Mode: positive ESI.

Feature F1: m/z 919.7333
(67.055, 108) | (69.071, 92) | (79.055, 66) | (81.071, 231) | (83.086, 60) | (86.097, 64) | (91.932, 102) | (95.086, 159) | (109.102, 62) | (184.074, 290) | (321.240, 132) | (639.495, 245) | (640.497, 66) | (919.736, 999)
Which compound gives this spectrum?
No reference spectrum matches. Formula: undetermined. Small ions: 109.102 C8H13+, 95.086 C7H11+, 86.097 C5H12N+, 83.086 C6H11+, 81.071 C6H9+, 79.055 C6H7+, 69.071 C5H9+, 67.055 C5H7+. Elutes at 14.6 min.

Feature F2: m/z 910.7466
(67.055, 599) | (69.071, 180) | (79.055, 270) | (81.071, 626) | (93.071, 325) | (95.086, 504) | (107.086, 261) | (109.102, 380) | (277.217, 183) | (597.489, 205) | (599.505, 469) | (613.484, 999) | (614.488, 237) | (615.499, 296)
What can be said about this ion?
Ion C57H100NO7+, likely [M+NH4]+ of C57H96O7; structure open. Class: Glycerolipids. Elutes at 14.5 min.
Peaks:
  615.499 C39H67O5+
  613.484 C39H65O5+
  599.505 C39H67O4+
  597.489 C39H65O4+
  277.217 C18H29O2+
  109.102 C8H13+
  107.086 C8H11+
  95.086 C7H11+
  93.071 C7H9+
  81.071 C6H9+
  79.055 C6H7+
  69.071 C5H9+
  67.055 C5H7+

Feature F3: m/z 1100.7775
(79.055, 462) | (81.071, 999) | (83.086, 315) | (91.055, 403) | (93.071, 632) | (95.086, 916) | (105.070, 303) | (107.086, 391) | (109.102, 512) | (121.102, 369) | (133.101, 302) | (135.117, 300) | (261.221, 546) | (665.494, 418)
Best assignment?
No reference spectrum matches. Formula: undetermined. Small ions: 135.117 C10H15+, 121.102 C9H13+, 109.102 C8H13+, 107.086 C8H11+, 105.070 C8H9+, 95.086 C7H11+, 93.071 C7H9+, 91.055 C7H7+, 83.086 C6H11+, 81.071 C6H9+, 79.055 C6H7+. Elutes at 14.5 min.

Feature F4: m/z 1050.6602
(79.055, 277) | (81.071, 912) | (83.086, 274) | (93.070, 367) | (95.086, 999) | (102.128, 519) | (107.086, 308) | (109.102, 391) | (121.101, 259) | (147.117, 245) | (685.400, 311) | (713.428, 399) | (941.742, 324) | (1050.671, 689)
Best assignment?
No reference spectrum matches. Formula: undetermined. Small ions: 147.117 C11H15+, 121.101 C9H13+, 109.102 C8H13+, 107.086 C8H11+, 102.128 C6H16N+, 95.086 C7H11+, 93.070 C7H9+, 83.086 C6H11+, 81.071 C6H9+, 79.055 C6H7+. Elutes at 14.5 min.

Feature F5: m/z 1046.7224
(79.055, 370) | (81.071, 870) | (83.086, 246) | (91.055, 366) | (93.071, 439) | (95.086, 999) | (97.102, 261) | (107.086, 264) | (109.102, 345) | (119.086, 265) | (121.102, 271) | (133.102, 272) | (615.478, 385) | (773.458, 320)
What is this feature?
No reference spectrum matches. Formula: undetermined. Small ions: 133.102 C10H13+, 121.102 C9H13+, 119.086 C9H11+, 109.102 C8H13+, 107.086 C8H11+, 97.102 C7H13+, 95.086 C7H11+, 93.071 C7H9+, 91.055 C7H7+, 83.086 C6H11+, 81.071 C6H9+, 79.055 C6H7+. Elutes at 14.5 min.

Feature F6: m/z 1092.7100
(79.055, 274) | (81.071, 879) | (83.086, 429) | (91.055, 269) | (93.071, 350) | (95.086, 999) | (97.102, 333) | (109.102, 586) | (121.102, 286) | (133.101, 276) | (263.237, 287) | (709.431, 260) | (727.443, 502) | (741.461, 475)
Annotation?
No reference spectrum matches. Formula: undetermined. Small ions: 133.101 C10H13+, 121.102 C9H13+, 109.102 C8H13+, 97.102 C7H13+, 95.086 C7H11+, 93.071 C7H9+, 91.055 C7H7+, 83.086 C6H11+, 81.071 C6H9+, 79.055 C6H7+. Elutes at 14.5 min.

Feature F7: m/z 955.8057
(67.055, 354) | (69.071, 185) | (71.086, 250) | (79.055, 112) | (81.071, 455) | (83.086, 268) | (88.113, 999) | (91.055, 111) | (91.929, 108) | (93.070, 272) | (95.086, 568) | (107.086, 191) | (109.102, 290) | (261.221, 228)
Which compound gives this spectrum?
Tentative composition C59H107N2O7+. Another ion of the same compound would help confirm this. Elutes at 14.6 min.
Peaks:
  261.221 C18H29O+
  109.102 C8H13+
  107.086 C8H11+
  95.086 C7H11+
  93.070 C7H9+
  91.055 C7H7+
  88.113 C5H14N+
  83.086 C6H11+
  81.071 C6H9+
  79.055 C6H7+
  71.086 C5H11+
  69.071 C5H9+
  67.055 C5H7+

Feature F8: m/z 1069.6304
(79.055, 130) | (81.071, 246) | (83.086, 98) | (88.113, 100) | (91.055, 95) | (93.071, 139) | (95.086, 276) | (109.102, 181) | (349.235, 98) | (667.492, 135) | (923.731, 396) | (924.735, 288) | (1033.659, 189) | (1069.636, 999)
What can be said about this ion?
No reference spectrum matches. Formula: undetermined. Losses from the precursor: HCl to 1033.659. Small ions: 109.102 C8H13+, 95.086 C7H11+, 93.071 C7H9+, 91.055 C7H7+, 88.113 C5H14N+, 83.086 C6H11+, 81.071 C6H9+, 79.055 C6H7+. Elutes at 14.6 min.

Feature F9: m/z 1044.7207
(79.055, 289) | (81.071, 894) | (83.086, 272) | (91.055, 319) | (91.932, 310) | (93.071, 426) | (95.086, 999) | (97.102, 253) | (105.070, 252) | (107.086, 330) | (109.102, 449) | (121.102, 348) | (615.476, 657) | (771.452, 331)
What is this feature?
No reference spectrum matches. Formula: undetermined. Small ions: 121.102 C9H13+, 109.102 C8H13+, 107.086 C8H11+, 105.070 C8H9+, 97.102 C7H13+, 95.086 C7H11+, 93.071 C7H9+, 91.055 C7H7+, 83.086 C6H11+, 81.071 C6H9+, 79.055 C6H7+. Elutes at 14.5 min.

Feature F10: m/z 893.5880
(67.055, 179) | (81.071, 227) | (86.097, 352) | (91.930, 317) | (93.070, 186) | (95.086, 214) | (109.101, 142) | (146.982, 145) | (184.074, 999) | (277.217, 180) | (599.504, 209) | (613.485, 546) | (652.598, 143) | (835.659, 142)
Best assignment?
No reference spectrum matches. Formula: undetermined. Small ions: 109.101 C8H13+, 95.086 C7H11+, 93.070 C7H9+, 86.097 C5H12N+, 81.071 C6H9+, 67.055 C5H7+. Elutes at 14.5 min.

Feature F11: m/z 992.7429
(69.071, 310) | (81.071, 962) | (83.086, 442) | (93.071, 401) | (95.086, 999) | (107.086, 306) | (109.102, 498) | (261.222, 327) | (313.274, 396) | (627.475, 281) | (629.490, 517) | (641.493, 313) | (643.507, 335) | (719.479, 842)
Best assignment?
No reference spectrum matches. Formula: undetermined. Small ions: 109.102 C8H13+, 107.086 C8H11+, 95.086 C7H11+, 93.071 C7H9+, 83.086 C6H11+, 81.071 C6H9+, 69.071 C5H9+. Elutes at 14.5 min.

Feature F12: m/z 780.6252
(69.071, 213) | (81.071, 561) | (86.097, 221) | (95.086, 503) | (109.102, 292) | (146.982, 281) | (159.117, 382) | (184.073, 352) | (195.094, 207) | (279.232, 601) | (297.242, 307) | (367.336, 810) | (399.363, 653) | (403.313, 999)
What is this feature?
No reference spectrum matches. Formula: undetermined. Small ions: 109.102 C8H13+, 95.086 C7H11+, 86.097 C5H12N+, 81.071 C6H9+, 69.071 C5H9+. Elutes at 14.6 min.

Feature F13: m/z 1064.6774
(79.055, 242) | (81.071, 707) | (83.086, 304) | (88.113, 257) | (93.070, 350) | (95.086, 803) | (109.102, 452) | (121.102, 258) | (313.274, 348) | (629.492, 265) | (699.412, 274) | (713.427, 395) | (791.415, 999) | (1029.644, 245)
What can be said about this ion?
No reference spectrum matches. Formula: undetermined. Losses from the precursor: H2O + NH3 to 1029.644. Small ions: 121.102 C9H13+, 109.102 C8H13+, 95.086 C7H11+, 93.070 C7H9+, 88.113 C5H14N+, 83.086 C6H11+, 81.071 C6H9+, 79.055 C6H7+. Elutes at 14.5 min.

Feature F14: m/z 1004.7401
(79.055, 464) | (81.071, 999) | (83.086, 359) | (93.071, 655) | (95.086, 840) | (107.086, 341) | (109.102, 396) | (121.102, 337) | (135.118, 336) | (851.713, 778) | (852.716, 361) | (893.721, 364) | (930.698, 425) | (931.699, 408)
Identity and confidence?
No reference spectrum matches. Formula: undetermined. Small ions: 135.118 C10H15+, 121.102 C9H13+, 109.102 C8H13+, 107.086 C8H11+, 95.086 C7H11+, 93.071 C7H9+, 83.086 C6H11+, 81.071 C6H9+, 79.055 C6H7+. Elutes at 14.6 min.

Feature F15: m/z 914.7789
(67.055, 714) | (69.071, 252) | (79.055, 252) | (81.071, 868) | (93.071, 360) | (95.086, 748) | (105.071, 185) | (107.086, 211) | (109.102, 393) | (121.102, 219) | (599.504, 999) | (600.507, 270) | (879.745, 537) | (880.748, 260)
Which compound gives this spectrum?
Tentative composition C57H104NO7+. Elutes at 14.6 min.
Peaks:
  879.745 C57H99O6+ loss of H2O + NH3
  599.504 C39H67O4+
  121.102 C9H13+
  109.102 C8H13+
  107.086 C8H11+
  105.071 C8H9+
  95.086 C7H11+
  93.071 C7H9+
  81.071 C6H9+
  79.055 C6H7+
  69.071 C5H9+
  67.055 C5H7+

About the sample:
Organism: Homo sapiens
MS platform: Q-Exactive
Preparation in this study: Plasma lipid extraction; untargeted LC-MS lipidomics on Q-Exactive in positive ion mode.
Material: plasma
Clinical group: early-stage lung cancer
Method: positive mode LC-MS, Q-Exactive
Study: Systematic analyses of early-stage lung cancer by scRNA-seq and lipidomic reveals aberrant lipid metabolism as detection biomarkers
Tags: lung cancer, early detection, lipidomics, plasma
